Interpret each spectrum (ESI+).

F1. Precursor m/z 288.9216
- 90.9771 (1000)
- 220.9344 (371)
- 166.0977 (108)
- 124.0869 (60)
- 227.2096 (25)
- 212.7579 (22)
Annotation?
Likely inorganic or metal-containing ion. tR 7.8 min.

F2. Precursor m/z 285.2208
- 285.2208 (1000) C20H29O+ precursor
- 267.2103 (768) C20H27+
- 201.1635 (333) C15H21+
- 131.0856 (168) C10H11+
- 185.1323 (150) C14H17+
- 145.1011 (135) C11H13+
- 183.1168 (129) C14H15+
- 211.1483 (128) C16H19+
- 159.1167 (116) C12H15+
- 241.1945 (110)
- 199.1475 (106)
- 129.0700 (105) C10H9+
- 117.0703 (101) C9H9+
- 173.1320 (101) C13H17+
- 187.1481 (99) C14H19+
- 197.1323 (98) C15H17+
- 169.1007 (97) C13H13+
- 143.0858 (95) C11H11+
- 171.1165 (94) C13H15+
- 225.1636 (84) C17H21+
- 95.0860 (75) C7H11+
- 133.1014 (72) C10H13+
- 157.1013 (69) C12H13+
- 81.0704 (64) C6H9+
- 141.0699 (59) C11H9+
- 105.0700 (53) C8H9+
- 119.0856 (49) C9H11+
- 93.0704 (48) C7H9+
- 109.1018 (46) C8H13+
- 149.1318 (43) C11H17+
- 135.1170 (41) C10H15+
- 239.1798 (41) C18H23+
- 107.0857 (41) C8H11+
- 213.1643 (40) C16H21+
- 91.0547 (40) C7H7+
- 121.1012 (37) C9H13+
Which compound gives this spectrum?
Tentatively the lipid FA 20:5 (C20H30O2, [M+H-H2O]+). tR 7.8 min.

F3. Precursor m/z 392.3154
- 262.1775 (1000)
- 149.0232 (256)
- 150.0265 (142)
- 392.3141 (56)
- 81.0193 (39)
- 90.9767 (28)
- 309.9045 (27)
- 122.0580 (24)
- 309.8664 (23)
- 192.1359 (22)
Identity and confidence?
Ion formula C24H42NO3+; adduct and structure open. A better scan would help confirm this. Some main peaks are unassigned, so the spectrum may be mixed. tR 7.7 min.

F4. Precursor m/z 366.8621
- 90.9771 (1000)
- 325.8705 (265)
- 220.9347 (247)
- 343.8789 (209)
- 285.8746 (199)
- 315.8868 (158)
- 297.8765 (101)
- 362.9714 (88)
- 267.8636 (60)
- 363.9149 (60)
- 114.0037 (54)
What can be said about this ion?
Likely inorganic or metal-containing ion. tR 14.3 min.

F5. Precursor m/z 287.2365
- 287.2365 (1000) C20H31O+ precursor
- 269.2259 (893)
- 105.0701 (402) C8H9+
- 131.0854 (329) C10H11+
- 203.1792 (323) C15H23+
- 117.0700 (212) C9H9+
- 171.1164 (202) C13H15+
- 157.1012 (189) C12H13+
- 133.1011 (164) C10H13+
- 199.1480 (143) C15H19+
- 145.1009 (137) C11H13+
- 213.1633 (136) C16H21+
- 185.1323 (132) C14H17+
- 91.0547 (123) C7H7+
- 243.2098 (118)
- 187.1480 (112) C14H19+
- 147.1165 (104) C11H15+
- 129.0699 (97) C10H9+
- 161.1321 (90) C12H17+
- 161.0961 (87) C11H13O+
- 119.0858 (85) C9H11+
- 81.0704 (82) C6H9+
- 159.1167 (80) C12H15+
- 227.1797 (79) C17H23+
- 121.1016 (76) C9H13+
- 173.1328 (76) C13H17+
- 175.1113 (69) C12H15O+
- 175.1474 (67)
- 143.0856 (65) C11H11+
- 95.0857 (64) C7H11+
- 201.1636 (52) C15H21+
- 135.1167 (49) C10H15+
- 241.1946 (47) C18H25+
- 79.0547 (46) C6H7+
- 93.0703 (46) C7H9+
- 189.1638 (44) C14H21+
Identity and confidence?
Ion formula C20H31O+; adduct and structure open. tR 8.5 min.

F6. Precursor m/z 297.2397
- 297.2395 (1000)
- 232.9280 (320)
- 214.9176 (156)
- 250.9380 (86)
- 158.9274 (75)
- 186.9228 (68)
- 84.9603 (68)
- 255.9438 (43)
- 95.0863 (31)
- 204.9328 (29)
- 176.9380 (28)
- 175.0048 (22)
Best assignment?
Likely inorganic or metal-containing ion. tR 7.4 min.

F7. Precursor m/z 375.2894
- 375.2892 (1000) C24H39O3+ precursor
- 135.0807 (243) C9H11O+
- 177.1274 (188) C12H17O+
- 90.9771 (134)
- 123.0807 (124) C8H11O+
- 179.1435 (104) C12H19O+
- 95.0861 (84) C7H11+
- 81.0703 (70) C6H9+
- 93.0703 (60) C7H9+
- 119.0856 (60) C9H11+
- 319.2259 (59)
- 109.0647 (54) C7H9O+
- 121.1016 (46) C9H13+
- 309.8931 (46)
- 288.0203 (35)
- 357.9413 (34)
- 107.0859 (29) C8H11+
What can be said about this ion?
Tentative composition C24H39O3+. tR 7.4 min.

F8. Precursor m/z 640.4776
- 123.0806 (1000) C8H11O+
- 167.1065 (709) C10H15O2+
- 149.0960 (525) C10H13O+
- 81.0340 (444) C5H5O+
- 93.0704 (304) C7H9+
- 121.1012 (296) C9H13+
- 107.0859 (245) C8H11+
- 131.0854 (183) C10H11+
- 95.0858 (158) C7H11+
- 79.0548 (152) C6H7+
- 91.0547 (152) C7H7+
- 105.0703 (144) C8H9+
- 81.0704 (135) C6H9+
- 85.0290 (132) C4H5O2+
- 227.2370 (116) C15H31O+
- 199.1116 (114) C14H15O+
- 171.1171 (98) C13H15+
- 97.1017 (95) C7H13+
- 129.0701 (70) C10H9+
- 217.1230 (66) C14H17O2+
- 139.1117 (60) C9H15O+
- 155.0854 (59) C12H11+
- 107.0495 (57) C7H7O+
- 87.0446 (56) C4H7O2+
- 109.0654 (52) C7H9O+
- 111.1170 (51) C8H15+
- 169.1004 (47)
- 143.0860 (47) C11H11+
- 151.0751 (47) C9H11O2+
- 95.0496 (46) C6H7O+
- 157.1013 (43) C12H13+
- 191.1063 (42) C12H15O2+
- 119.0857 (41) C9H11+
- 181.1018 (41) C14H13+
- 309.9155 (41)
- 151.1117 (40)
Annotation?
C36H66NO8+; most likely C36H62O8 as [M+NH4]+. No structure assigned. This ion alone may not settle the call. tR 8.1 min.

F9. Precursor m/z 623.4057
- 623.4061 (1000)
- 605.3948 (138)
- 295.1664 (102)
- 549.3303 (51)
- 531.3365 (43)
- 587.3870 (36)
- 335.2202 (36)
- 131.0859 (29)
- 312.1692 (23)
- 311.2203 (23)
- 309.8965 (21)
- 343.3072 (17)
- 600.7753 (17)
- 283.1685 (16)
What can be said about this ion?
Ion formula C40H56NaO4+; adduct and structure open. This ion alone may not settle the call. tR 7.6 min.

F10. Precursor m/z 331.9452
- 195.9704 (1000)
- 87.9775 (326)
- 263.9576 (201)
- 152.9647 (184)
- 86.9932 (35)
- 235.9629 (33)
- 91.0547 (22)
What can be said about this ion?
Likely inorganic or metal-containing ion. tR 13.2 min.

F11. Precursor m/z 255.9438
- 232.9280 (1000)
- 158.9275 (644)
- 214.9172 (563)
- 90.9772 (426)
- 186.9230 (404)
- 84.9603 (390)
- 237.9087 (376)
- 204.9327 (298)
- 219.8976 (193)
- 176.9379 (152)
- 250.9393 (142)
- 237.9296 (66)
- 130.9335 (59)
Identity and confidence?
Likely inorganic or metal-containing ion. tR 14.7 min.

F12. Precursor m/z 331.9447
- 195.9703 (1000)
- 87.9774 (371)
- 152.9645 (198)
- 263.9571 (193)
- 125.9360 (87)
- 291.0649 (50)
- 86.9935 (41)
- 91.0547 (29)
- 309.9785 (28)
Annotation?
Likely inorganic or metal-containing ion. tR 9.6 min.

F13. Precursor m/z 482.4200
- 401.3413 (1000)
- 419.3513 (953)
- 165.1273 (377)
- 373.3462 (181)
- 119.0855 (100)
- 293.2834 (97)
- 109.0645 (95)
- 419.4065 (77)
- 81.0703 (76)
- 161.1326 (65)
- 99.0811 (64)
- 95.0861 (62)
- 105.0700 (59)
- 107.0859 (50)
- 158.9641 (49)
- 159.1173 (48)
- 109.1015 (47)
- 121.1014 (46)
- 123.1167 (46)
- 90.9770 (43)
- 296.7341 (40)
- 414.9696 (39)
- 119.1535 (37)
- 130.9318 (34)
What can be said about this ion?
No confident formula. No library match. tR 9.6 min.

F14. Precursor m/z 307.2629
- 95.0859 (1000) C7H11+
- 81.0704 (819) C6H9+
- 109.1014 (477) C8H13+
- 307.2629 (277) C20H35O2+ precursor
- 123.1169 (166) C9H15+
- 107.0859 (113) C8H11+
- 173.1321 (113)
- 83.0860 (107) C6H11+
- 121.1011 (103) C9H13+
- 135.1167 (95) C10H15+
- 90.9771 (93)
- 131.0854 (88) C10H11+
- 133.1013 (86) C10H13+
- 93.0703 (84) C7H9+
- 97.1016 (73) C7H13+
- 79.0548 (70) C6H7+
- 149.1324 (68) C11H17+
- 165.1638 (66) C12H21+
- 137.1321 (65) C10H17+
- 187.1479 (63)
- 151.1478 (56) C11H19+
- 147.1165 (53) C11H15+
- 145.1010 (52) C11H13+
- 119.0855 (49) C9H11+
- 271.2422 (47) C20H31+
- 105.0702 (47) C8H9+
- 163.1481 (46) C12H19+
- 159.1170 (43) C12H15+
- 223.1691 (42) C14H23O2+
- 289.2520 (35)
- 91.0546 (35)
- 177.1271 (35)
- 149.0959 (35)
- 175.1480 (35)
- 209.1540 (34)
- 163.1113 (30)
Which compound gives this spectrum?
C20H35O2+; most likely C20H34O2 as [M+H]+. No structure assigned. tR 8.9 min.

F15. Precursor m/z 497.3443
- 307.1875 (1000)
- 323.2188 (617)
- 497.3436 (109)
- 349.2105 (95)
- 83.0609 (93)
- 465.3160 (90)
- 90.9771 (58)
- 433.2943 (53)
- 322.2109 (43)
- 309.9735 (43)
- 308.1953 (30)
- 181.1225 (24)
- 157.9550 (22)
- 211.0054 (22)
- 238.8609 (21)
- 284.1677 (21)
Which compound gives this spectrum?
No confident formula. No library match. tR 8.4 min.

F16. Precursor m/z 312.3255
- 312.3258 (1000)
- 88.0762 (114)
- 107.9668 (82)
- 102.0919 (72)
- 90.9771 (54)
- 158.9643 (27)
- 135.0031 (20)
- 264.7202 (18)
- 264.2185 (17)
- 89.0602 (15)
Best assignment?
No confident formula. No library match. tR 10.5 min.

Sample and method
Source: Stachytarpheta cayennensis
MS platform: Q Exactive
Sample metadata: material: plant; extract: methanol-water (4:1); latitude and longitude as deposited: 21.64 N, 158.07 W; method: C18 reverse phase, positive mode, Q Exactive
Study: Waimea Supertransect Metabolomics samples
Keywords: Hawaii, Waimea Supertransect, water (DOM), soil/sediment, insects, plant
